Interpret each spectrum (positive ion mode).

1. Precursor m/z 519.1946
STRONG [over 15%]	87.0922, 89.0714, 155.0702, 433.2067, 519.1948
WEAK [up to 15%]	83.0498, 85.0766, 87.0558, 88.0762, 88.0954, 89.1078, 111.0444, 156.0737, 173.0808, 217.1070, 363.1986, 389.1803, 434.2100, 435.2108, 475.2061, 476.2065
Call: By mass alone: 89.1078 C4H13N2+, 89.0714 C3H9N2O+, 88.0762 C4H10NO+, 87.0922 C4H11N2+, 87.0558 C3H7N2O+, 85.0766 C4H9N2+. Tentative formulas, best first: C29H31N2O5S+ (92% of fragment height). It comes off at 4.0 min.

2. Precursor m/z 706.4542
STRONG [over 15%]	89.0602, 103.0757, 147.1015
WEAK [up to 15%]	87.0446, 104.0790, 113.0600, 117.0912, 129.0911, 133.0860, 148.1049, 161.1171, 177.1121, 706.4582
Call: Ion formula probably C32H68NO15+. It comes off at 4.0 min.
Peak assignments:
  m/z 87.0446 C4H7O2+
  m/z 89.0602 C4H9O2+
  m/z 103.0757 C5H11O2+
  m/z 117.0912 C6H13O2+
  m/z 133.0860 C6H13O3+
  m/z 147.1015 C7H15O3+
  m/z 706.4582 C32H68NO15+ (precursor)
Ranked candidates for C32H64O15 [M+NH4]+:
  0.30 C=CCOCCOCCOCCOCCOCCOCCOCCOCCOCCOCCOCCOCCOCCOCCOC
  0.03 COCCOCCOCCOCCOCCOCCOCCOCCOCCOCCOCCOCCOCCOC1CCCCO1 (in silico)
  0.03 C=C(C)OCCOCCOCCOCCOCCOCCOCCOCCOCCOCCOCCOCCOCCOCCOC (in silico)
  0.64 none of these

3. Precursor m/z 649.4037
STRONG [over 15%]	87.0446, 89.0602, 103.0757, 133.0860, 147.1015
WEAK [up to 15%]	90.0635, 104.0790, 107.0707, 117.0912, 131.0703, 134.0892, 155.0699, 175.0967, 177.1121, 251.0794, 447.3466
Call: Ion formula probably C29H61O15+. This scan alone may not settle the call. It comes off at 4.0 min.
Peak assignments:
  m/z 87.0446 C4H7O2+
  m/z 89.0602 C4H9O2+
  m/z 103.0757 C5H11O2+
  m/z 117.0912 C6H13O2+
  m/z 131.0703 C6H11O3+
  m/z 133.0860 C6H13O3+
  m/z 147.1015 C7H15O3+
  m/z 177.1121 C8H17O4+
Ranked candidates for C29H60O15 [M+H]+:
  0.42 COCCOCCOCCOCCOCCOCCOCCOCCOCCOCCOCCOCCOCCOCCO
  0.58 none of these

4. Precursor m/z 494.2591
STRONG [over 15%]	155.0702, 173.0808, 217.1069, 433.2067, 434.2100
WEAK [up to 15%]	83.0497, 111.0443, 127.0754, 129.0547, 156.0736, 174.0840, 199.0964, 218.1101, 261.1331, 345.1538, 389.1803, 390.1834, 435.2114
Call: Ion C22H40NO11+, likely [M+NH4]+ of C22H36O11; structure open. It comes off at 4.0 min.
Peak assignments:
  m/z 111.0443 C6H7O2+
  m/z 155.0702 C8H11O3+
  m/z 173.0808 C8H13O4+
  m/z 217.1069 C10H17O5+
  m/z 389.1803 C18H29O9+
  m/z 433.2067 C20H33O10+ (C2H7NO lost)
Ranked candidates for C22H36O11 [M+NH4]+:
  0.09 O=C1CCCCC(=O)OCCOCCOC(=O)CCCCC(=O)OCCOCCOCCO1 (in silico)
  0.03 O=C1CCCCC(=O)OCCOC(=O)CCCCC(=O)OCCOCCOCCOCCO1 (in silico)
  0.88 none of these

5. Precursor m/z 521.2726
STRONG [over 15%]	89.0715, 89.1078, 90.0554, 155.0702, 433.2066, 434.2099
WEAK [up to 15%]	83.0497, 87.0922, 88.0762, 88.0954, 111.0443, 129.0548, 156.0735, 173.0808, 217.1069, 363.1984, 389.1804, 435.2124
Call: By mass alone: 90.0554 C3H8NO2+, 89.1078 C4H13N2+, 89.0715 C3H9N2O+, 88.0762 C4H10NO+, 87.0922 C4H11N2+. It comes off at 4.0 min.

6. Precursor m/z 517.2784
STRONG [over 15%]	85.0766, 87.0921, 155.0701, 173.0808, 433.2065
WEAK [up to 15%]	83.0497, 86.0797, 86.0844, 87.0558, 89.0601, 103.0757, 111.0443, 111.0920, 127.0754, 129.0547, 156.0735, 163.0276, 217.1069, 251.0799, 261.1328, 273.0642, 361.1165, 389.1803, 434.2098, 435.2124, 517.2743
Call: By mass alone: 87.0921 C4H11N2+, 87.0558 C3H7N2O+, 85.0766 C4H9N2+. It comes off at 4.1 min.

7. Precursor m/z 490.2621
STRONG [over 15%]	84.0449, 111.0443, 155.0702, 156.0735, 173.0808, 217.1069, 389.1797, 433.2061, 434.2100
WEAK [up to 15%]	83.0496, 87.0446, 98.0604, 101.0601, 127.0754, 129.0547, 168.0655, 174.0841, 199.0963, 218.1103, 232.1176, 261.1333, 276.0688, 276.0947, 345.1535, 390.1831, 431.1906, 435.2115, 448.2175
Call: By mass alone: 84.0449 C4H6NO+, 83.0496 C5H7O+. It comes off at 4.1 min.

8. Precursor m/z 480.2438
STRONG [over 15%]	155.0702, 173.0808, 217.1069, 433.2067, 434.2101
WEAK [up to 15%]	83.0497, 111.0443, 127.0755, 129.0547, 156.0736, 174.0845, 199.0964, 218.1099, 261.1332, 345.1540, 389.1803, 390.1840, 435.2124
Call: Ion formula probably C21H38NO11+. It comes off at 4.1 min.
Peak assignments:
  m/z 111.0443 C6H7O2+
  m/z 155.0702 C8H11O3+
  m/z 173.0808 C8H13O4+
  m/z 217.1069 C10H17O5+
  m/z 389.1803 C18H29O9+ (C3H9NO2 lost)
  m/z 433.2067 C20H33O10+ (CH5NO lost)

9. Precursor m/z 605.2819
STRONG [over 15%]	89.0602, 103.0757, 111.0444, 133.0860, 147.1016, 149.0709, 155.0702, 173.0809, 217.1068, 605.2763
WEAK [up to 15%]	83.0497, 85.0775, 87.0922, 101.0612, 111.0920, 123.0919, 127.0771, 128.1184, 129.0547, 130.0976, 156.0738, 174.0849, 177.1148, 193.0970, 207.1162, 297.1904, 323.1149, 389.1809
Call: Ion formula probably C28H45O14+. This scan alone may not settle the call. It comes off at 4.1 min.
Peak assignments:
  m/z 83.0497 C5H7O+
  m/z 89.0602 C4H9O2+
  m/z 103.0757 C5H11O2+
  m/z 111.0444 C6H7O2+
  m/z 129.0547 C6H9O3+
  m/z 133.0860 C6H13O3+
  m/z 147.1016 C7H15O3+
  m/z 155.0702 C8H11O3+
  m/z 173.0809 C8H13O4+
  m/z 217.1068 C10H17O5+
  m/z 297.1904 C13H29O7+
  m/z 323.1149 C16H19O7+
  m/z 389.1809 C18H29O9+
  m/z 605.2763 C28H45O14+ (precursor)

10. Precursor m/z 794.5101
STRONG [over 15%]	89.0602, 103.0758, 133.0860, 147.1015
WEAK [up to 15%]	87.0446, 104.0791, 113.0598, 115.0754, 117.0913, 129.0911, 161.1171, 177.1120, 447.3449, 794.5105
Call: Ion formula probably C36H76NO17+. It comes off at 4.1 min.
Peak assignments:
  m/z 87.0446 C4H7O2+
  m/z 89.0602 C4H9O2+
  m/z 103.0758 C5H11O2+
  m/z 113.0598 C6H9O2+
  m/z 117.0913 C6H13O2+
  m/z 133.0860 C6H13O3+
  m/z 147.1015 C7H15O3+
  m/z 177.1120 C8H17O4+
  m/z 794.5105 C36H76NO17+ (precursor)
Ranked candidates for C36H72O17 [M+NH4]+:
  0.39 C=CCOCCOCCOCCOCCOCCOCCOCCOCCOCCOCCOCCOCCOCCOCCOCCOCCOC
  0.06 C=COCCCOCCOCCOCCOCCOCCOCCOCCOCCOCCOCCOCCOCCOCCOCCOCCOC
  0.55 none of these

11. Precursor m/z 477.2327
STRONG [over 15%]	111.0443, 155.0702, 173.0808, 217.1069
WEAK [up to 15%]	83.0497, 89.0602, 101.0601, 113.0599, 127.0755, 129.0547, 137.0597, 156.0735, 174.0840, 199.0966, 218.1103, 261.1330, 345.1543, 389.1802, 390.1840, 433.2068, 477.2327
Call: Ion C22H37O11+, likely [M+H]+ of C22H36O11; structure open. It comes off at 4.1 min.
Peak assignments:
  m/z 83.0497 C5H7O+
  m/z 111.0443 C6H7O2+
  m/z 127.0755 C7H11O2+
  m/z 155.0702 C8H11O3+
  m/z 173.0808 C8H13O4+
  m/z 217.1069 C10H17O5+
  m/z 261.1330 C12H21O6+
  m/z 389.1802 C18H29O9+ (C4H8O2 lost)
  m/z 433.2068 C20H33O10+ (C2H4O lost)
  m/z 477.2327 C22H37O11+ (precursor)
Ranked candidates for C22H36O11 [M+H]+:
  0.20 O=C1CCCCC(=O)OCCOCCOC(=O)CCCCC(=O)OCCOCCOCCO1 (in silico)
  0.80 none of these

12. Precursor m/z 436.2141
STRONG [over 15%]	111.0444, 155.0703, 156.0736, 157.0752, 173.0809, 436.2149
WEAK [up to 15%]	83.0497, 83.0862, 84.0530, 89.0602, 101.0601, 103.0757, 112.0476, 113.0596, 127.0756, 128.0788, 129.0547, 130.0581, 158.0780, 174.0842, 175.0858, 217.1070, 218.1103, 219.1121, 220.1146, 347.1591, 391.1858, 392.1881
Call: Reads as magnesium adduct ion (MgC16H34N3O9+). It comes off at 4.1 min.

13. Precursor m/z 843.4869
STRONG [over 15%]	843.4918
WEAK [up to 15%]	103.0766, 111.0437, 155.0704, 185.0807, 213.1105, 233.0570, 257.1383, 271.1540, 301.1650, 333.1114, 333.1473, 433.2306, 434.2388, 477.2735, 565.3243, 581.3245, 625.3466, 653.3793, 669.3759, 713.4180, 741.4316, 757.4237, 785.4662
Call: Ion formula probably C38H76NaO18+. This ion alone may not settle the call. It comes off at 4.1 min.
Peak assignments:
  m/z 103.0766 C5H11O2+
  m/z 111.0437 C6H7O2+
  m/z 155.0704 C8H11O3+
  m/z 185.0807 C9H13O4+
  m/z 213.1105 C9H18NaO4+
  m/z 433.2306 C17H37O12+
  m/z 565.3243 C25H50NaO12+
  m/z 741.4316 C35H65O16+
  m/z 843.4918 C38H76NaO18+ (precursor)

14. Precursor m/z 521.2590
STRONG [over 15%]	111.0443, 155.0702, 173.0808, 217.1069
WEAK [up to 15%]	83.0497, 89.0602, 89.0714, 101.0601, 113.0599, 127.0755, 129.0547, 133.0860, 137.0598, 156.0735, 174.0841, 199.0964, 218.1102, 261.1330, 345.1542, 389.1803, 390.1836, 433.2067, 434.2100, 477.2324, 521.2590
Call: Ion C24H41O12+, likely [M+H]+ of C24H40O12; structure open. Class: Carboxylic acids and derivatives. It comes off at 4.2 min.
Peak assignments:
  m/z 83.0497 C5H7O+
  m/z 89.0602 C4H9O2+
  m/z 111.0443 C6H7O2+
  m/z 127.0755 C7H11O2+
  m/z 129.0547 C6H9O3+
  m/z 155.0702 C8H11O3+
  m/z 173.0808 C8H13O4+
  m/z 217.1069 C10H17O5+
  m/z 261.1330 C12H21O6+
  m/z 389.1803 C18H29O9+
  m/z 433.2067 C20H33O10+ (C4H8O2 lost)
  m/z 477.2324 C22H37O11+ (C2H4O lost)
  m/z 521.2590 C24H41O12+ (precursor)

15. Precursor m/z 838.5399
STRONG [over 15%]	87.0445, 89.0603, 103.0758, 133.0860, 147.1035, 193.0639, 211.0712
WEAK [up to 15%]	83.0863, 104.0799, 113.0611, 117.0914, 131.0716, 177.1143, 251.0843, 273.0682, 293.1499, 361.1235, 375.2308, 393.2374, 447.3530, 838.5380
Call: Ion C38H80NO18+, likely [M+NH4]+ of C38H76O18; structure open. It comes off at 4.2 min.
Peak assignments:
  m/z 83.0863 C6H11+
  m/z 87.0445 C4H7O2+
  m/z 89.0603 C4H9O2+
  m/z 103.0758 C5H11O2+
  m/z 117.0914 C6H13O2+
  m/z 133.0860 C6H13O3+
  m/z 838.5380 C38H80NO18+ (precursor)
Ranked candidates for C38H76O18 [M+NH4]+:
  0.32 C=CCOCCOCCOCCOCCOCCOCCOCCOCCOCCOCCOCCOCCOCCOCCOCCOCCOCCOC
  0.05 C=COCCCOCCOCCOCCOCCOCCOCCOCCOCCOCCOCCOCCOCCOCCOCCOCCOCCOC
  0.63 none of these

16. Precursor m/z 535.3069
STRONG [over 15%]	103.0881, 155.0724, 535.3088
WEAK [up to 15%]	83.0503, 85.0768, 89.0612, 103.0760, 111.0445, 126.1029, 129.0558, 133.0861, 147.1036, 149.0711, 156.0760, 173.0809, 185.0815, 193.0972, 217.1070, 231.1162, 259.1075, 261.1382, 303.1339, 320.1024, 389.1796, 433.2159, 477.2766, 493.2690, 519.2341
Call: Ion formula probably C24H48NaO11+. This ion alone may not settle the call. It comes off at 4.2 min.

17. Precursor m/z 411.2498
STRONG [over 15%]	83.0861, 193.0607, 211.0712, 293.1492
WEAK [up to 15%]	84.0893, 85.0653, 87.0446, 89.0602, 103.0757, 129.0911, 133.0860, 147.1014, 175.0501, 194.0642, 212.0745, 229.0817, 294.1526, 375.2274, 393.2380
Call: By mass alone: 89.0602 C4H9O2+, 87.0446 C4H7O2+, 83.0861 C6H11+. Tentative formulas, best first: C21H35N2O6+ (85% of fragment height). It comes off at 4.2 min.

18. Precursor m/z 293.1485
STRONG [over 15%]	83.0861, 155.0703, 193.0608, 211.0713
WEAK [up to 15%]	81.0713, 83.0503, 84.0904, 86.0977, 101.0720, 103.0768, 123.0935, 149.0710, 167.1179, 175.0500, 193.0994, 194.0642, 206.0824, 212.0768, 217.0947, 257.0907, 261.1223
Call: By mass alone: 83.0861 C6H11+. Tentative formulas, best first: C15H21N2O4+ (66% of fragment height). It comes off at 4.2 min.

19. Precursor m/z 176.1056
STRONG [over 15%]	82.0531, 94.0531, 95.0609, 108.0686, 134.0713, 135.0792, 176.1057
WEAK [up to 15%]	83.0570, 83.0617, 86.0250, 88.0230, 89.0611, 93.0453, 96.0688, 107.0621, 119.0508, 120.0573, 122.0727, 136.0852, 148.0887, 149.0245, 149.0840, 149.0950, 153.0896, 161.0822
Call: By mass alone: 134.0713 C7H8N3+. It comes off at 4.2 min.

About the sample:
Organism: Homo sapiens
Mass spectrometer: Q Exactive
Preparation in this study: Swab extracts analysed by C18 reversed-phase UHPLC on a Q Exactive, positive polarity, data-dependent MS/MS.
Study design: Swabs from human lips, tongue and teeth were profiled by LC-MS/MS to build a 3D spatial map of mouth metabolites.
Material: mouth swab
Method: C18 RP-UHPLC, Q Exactive, positive mode
Dataset: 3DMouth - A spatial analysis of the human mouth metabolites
